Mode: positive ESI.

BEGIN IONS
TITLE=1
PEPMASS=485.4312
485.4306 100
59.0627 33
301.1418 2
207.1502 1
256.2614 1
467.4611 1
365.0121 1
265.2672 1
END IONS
Composition C28H57N2O4+; not identified further. This ion alone may not settle the call. RT = 5.6 min

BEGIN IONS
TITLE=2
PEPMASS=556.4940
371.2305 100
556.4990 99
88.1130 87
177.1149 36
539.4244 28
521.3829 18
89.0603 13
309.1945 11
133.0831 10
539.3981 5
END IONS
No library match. Formula: undetermined. Fragments with one fitting formula: 89.0603 C4H9O2+, 88.1130 C5H14N+. RT = 5.8 min

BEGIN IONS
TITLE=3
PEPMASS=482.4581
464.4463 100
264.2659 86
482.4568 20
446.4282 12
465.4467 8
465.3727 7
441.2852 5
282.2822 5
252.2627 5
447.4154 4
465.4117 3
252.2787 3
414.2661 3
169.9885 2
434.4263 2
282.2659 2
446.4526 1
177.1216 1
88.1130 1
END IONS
A weak lead: Cer 30:1;O2, C30H59NO3, [M+H]+. This scan alone may not settle the call. Confidence 0.57. RT = 5.6 min.
Fragment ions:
- 464.4463 = C30H58NO2+
- 482.4568 = C30H60NO3+ precursor

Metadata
Species: Mus musculus
This injection: material: lipid standards; run type: standard; strain: C57BL/6
Title: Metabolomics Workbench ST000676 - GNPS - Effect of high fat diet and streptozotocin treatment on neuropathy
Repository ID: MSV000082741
